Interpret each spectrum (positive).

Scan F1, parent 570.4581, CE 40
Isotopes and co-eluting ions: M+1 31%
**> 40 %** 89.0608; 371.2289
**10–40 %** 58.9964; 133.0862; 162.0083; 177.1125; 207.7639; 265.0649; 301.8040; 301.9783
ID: Ion formula probably C29H64NO9+. Retention time: 2.6 min.
Peak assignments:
  371.2289 C16H35O9+ (loss of C13H29N)
  177.1125 C8H17O4+
  133.0862 C6H13O3+
  89.0608 C4H9O2+

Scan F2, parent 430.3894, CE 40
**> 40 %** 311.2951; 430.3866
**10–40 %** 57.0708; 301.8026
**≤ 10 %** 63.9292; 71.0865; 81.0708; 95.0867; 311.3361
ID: The ion is C25H52NO4+. The spectrum may be mixed. Retention time: 2.6 min.

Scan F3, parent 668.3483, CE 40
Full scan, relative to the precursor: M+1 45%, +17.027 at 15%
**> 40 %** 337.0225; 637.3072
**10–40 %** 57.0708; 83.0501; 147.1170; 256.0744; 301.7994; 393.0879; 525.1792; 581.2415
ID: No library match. No formula scored well. Fragments with one fitting formula: 83.0501 C5H7O+, 57.0708 C4H9+. Retention time: 2.6 min.

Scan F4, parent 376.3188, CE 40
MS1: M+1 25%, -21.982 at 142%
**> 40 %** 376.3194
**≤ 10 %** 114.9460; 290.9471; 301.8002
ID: The ion is C22H43NNaO2+. This ion alone may not settle the call. Retention time: 2.6 min.

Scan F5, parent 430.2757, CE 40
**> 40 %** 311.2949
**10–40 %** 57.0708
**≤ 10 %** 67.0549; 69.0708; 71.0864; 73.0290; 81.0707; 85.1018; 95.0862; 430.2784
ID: The ion is C24H41NNaO2S+. This ion alone may not settle the call. The spectrum may be mixed. Retention time: 2.7 min.

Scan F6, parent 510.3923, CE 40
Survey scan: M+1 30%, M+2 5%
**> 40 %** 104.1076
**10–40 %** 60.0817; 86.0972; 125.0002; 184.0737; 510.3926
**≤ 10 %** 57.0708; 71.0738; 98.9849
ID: C26H57NO6P+; most likely C26H56NO6P as [M+H]+. No structure assigned. Likely class: Glycerophospholipids. Retention time: 2.7 min.
Peak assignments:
  510.3926 C26H57NO6P+ precursor
  184.0737 C5H15NO4P+
  125.0002 C2H6O4P+
  104.1076 C5H14NO+
  86.0972 C5H12N+
  60.0817 C3H10N+

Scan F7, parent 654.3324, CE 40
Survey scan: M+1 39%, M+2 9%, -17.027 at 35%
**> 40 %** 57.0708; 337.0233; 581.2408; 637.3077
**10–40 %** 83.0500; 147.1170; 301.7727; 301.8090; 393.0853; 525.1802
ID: Ion formula probably C33H54NO8P2+. This scan alone may not settle the call. Retention time: 2.7 min.

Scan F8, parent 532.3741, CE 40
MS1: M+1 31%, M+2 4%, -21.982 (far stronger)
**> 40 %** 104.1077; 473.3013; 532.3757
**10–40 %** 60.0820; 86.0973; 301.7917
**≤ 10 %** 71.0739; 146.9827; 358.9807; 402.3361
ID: Likely the lipid LPC O-18:0 (C26H56NO6P, [M+Na]+). Retention time: 2.7 min.
Peak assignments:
  532.3757 C26H56NNaO6P+ precursor
  146.9827 C2H5NaO4P+
  104.1077 C5H14NO+
  86.0973 C5H12N+
  60.0820 C3H10N+

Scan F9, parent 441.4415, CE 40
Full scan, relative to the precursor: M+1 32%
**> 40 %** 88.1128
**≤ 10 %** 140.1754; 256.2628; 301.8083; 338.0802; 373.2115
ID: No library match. Candidate ion formulas, none certain: C27H57N2O2+, score 0.32. Fragments with one fitting formula: 88.1128 C5H14N+. Retention time: 2.7 min.

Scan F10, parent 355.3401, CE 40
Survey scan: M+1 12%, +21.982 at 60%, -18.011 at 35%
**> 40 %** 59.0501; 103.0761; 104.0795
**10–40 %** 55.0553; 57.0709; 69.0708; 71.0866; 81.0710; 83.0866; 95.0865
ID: The ion is C22H44NO2+. What was isolated is the M+1 isotope of that ion. Retention time: 2.7 min.

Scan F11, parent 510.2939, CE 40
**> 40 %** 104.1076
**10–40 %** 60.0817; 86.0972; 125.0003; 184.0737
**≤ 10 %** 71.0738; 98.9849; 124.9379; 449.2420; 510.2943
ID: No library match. Candidate ion formulas, none certain: C27H41N3NaO5+, score 0.16. Fragments with one fitting formula: 104.1076 C5H14NO+, 86.0972 C5H12N+, 60.0817 C3H10N+. Possible markers: 104.1076 (choline). The spectrum may be mixed. Retention time: 2.7 min.

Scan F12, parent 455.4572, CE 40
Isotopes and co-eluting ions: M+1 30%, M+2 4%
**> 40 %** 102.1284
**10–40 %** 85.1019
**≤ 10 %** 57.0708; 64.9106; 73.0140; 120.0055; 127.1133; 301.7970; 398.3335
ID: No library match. Candidate ion formulas, none certain: C28H59N2O2+, score 0.64. If right, neutral C28H58N2O2, [M+H]+. If C28H59N2O2+: main product ions: 127.1133 C8H15O+, 102.1284 C6H16N+, 85.1019 C6H13+, 57.0708 C4H9+. Retention time: 2.7 min.

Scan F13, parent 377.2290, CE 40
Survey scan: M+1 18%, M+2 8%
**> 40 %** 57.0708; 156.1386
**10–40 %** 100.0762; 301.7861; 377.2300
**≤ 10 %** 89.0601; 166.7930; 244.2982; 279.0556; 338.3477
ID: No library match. No formula scored well. Fragments with one fitting formula: 100.0762 C5H10NO+, 89.0601 C4H9O2+, 57.0708 C4H9+. Retention time: 2.7 min.

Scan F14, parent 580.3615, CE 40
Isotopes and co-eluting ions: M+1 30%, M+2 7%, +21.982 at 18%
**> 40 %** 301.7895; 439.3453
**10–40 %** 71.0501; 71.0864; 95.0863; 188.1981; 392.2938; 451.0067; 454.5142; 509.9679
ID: Ion formula probably C28H55NO9P+. This scan alone may not settle the call. Retention time: 2.7 min.
Peak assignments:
  439.3453 C26H47O5+ (loss of C2H8NO4P)
  392.2938 C20H43NO4P+ (loss of C8H12O5)
  95.0863 C7H11+
  71.0864 C5H11+
  71.0501 C4H7O+

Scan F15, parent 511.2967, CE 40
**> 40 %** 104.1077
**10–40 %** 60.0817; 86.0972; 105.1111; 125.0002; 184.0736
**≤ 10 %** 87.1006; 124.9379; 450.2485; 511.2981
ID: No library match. No formula scored well. Fragments with one fitting formula: 104.1077 C5H14NO+, 86.0972 C5H12N+, 60.0817 C3H10N+. Possible markers: 104.1077 (choline). The spectrum may be mixed. Retention time: 2.7 min.

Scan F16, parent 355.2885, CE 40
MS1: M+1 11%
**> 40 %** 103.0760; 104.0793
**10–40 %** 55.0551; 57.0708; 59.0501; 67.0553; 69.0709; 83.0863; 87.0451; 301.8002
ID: C17H40NO6+; most likely C17H36O6 as [M+NH4]+. No structure assigned. Likely class: Organooxygen compounds. What was isolated is the M+1 isotope of that ion. Retention time: 2.7 min.

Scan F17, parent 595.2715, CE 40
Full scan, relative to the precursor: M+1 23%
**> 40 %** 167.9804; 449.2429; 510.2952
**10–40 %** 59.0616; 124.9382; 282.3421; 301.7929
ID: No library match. Candidate ion formulas, none certain: C33H38F3N4OS+, score 0.11. Retention time: 2.7 min.

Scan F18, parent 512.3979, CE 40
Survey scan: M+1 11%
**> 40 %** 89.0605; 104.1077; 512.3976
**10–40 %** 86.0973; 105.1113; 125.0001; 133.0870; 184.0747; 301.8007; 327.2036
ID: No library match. No formula scored well. Fragments with one fitting formula: 133.0870 C6H13O3+, 104.1077 C5H14NO+, 89.0605 C4H9O2+, 86.0973 C5H12N+. Possible markers: 133.0870 (polyethylene glycol unit), 104.1077 (choline), 89.0605 (polyethylene glycol unit). Retention time: 2.7 min.

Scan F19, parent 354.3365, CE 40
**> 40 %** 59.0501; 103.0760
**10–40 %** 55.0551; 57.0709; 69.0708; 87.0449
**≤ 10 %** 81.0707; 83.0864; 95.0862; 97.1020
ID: Ion formula probably C22H44NO2+. The spectrum may be mixed. Retention time: 2.7 min.
Peak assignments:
  103.0760 C5H11O2+
  97.1020 C7H13+
  95.0862 C7H11+
  87.0449 C4H7O2+
  83.0864 C6H11+
  81.0707 C6H9+
  69.0708 C5H9+
  59.0501 C3H7O+
  57.0709 C4H9+
  55.0551 C4H7+

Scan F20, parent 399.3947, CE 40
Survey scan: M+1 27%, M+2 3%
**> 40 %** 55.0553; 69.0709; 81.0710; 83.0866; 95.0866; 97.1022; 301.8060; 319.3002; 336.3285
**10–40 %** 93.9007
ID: Ion formula probably C24H51N2O2+. This scan alone may not settle the call. Retention time: 2.7 min.
Peak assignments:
  336.3285 C22H42NO+ (loss of C2H9NO)
  97.1022 C7H13+
  95.0866 C7H11+
  83.0866 C6H11+
  81.0710 C6H9+
  69.0709 C5H9+
  55.0553 C4H7+

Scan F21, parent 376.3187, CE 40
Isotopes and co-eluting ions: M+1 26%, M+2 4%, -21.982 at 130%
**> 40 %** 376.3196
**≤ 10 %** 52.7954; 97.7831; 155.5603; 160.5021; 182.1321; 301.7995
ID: The ion is C22H43NNaO2+. This ion alone may not settle the call. Retention time: 2.7 min.

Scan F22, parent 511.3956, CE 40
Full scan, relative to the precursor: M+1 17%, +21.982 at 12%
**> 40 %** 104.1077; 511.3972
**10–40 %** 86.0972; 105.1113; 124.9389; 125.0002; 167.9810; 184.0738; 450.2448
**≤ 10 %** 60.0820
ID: A weak lead: PC O-18:0, C26H56NO6P, [M+H]+. What was isolated is the M+1 isotope of that ion. Retention time: 2.7 min.

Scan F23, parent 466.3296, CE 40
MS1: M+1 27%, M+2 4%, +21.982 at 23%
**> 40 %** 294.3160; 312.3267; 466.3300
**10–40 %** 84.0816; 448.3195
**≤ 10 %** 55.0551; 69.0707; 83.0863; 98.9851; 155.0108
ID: The ion is C23H49NO6P+. Retention time: 2.7 min.

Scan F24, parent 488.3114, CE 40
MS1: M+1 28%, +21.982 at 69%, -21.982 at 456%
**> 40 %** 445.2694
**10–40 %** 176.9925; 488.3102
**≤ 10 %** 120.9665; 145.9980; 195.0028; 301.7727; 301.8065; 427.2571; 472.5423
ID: The ion is C23H48NNaO6P+. This ion alone may not settle the call. Retention time: 2.7 min.

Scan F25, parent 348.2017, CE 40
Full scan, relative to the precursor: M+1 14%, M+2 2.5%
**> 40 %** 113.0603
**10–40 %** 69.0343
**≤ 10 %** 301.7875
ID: Tentatively Tetraethylene glycol dimethacrylate, C=C(C)C(=O)OCCOCCOCCOCCOC(=O)C(=C)C or a related isomer (C16H26O7, [M+NH4]+). Retention time: 2.8 min.
Ranked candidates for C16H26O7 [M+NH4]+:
  Tetraethylene glycol dimethacrylate, C=C(C)C(=O)OCCOCCOCCOCCOC(=O)C(=C)C, p=0.33
  other, p=0.67
Peak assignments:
  113.0603 C6H9O2+
  69.0343 C4H5O+

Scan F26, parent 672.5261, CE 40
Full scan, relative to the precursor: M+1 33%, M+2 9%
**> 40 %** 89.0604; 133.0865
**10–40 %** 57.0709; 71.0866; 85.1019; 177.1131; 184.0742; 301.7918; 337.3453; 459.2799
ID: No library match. No formula scored well. Fragments with one fitting formula: 133.0865 C6H13O3+, 89.0604 C4H9O2+, 85.1019 C6H13+. Possible markers: 133.0865 (polyethylene glycol unit), 89.0604 (polyethylene glycol unit). Retention time: 2.8 min.

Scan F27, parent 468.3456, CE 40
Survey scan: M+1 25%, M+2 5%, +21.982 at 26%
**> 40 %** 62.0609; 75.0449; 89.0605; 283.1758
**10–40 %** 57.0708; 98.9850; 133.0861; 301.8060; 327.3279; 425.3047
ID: A weak lead: LPE O-18:0, C23H50NO6P, [M+H]+. Retention time: 2.8 min.
Peak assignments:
  425.3047 C21H46O6P+ (loss of C2H5N)
  327.3279 C21H43O2+ (loss of C2H8NO4P)
  98.9850 H4O4P+
  75.0449 C3H7O2+
  62.0609 C2H8NO+
  57.0708 C4H9+

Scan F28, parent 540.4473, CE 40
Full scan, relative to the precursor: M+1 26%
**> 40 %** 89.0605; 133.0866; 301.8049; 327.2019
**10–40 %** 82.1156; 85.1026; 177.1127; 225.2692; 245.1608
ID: Ion formula probably C28H62NO8+. This scan alone may not settle the call. Retention time: 2.8 min.
Ranked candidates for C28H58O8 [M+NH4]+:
  CCCCCCCCCCCCCCOCCOCCOCCOCCOCCOCCOCCO, p=0.30
  other, p=0.70
Peak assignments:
  85.1026 C6H13+

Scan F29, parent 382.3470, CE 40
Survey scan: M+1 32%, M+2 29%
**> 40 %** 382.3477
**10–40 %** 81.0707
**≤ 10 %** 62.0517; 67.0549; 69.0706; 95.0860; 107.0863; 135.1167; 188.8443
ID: Ion formula probably C27H44N+. Retention time: 2.8 min.
Peak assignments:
  382.3477 C27H44N+ precursor
  107.0863 C8H11+
  95.0860 C7H11+
  81.0707 C6H9+
  69.0706 C5H9+
  67.0549 C5H7+

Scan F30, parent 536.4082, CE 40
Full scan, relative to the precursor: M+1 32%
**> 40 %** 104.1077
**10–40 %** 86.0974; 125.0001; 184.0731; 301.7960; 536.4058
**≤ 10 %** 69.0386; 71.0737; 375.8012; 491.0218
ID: Likely the lipid LPC O-20:1 (C28H58NO6P, [M+H]+). Retention time: 2.8 min.
Peak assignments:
  536.4058 C28H59NO6P+ precursor
  125.0001 C2H6O4P+
  104.1077 C5H14NO+
  86.0974 C5H12N+

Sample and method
Sample origin: Homo sapiens
MS platform: Thermo Q Exactive HF hybrid Orbitrap
Study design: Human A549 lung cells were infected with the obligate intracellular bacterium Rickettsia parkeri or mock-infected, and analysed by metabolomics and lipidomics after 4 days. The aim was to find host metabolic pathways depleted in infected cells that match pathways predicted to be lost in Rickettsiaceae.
Time: 4 days
Strain: A549
Material: A549 cells
Treatment: mock infection (DMEM only)
Study: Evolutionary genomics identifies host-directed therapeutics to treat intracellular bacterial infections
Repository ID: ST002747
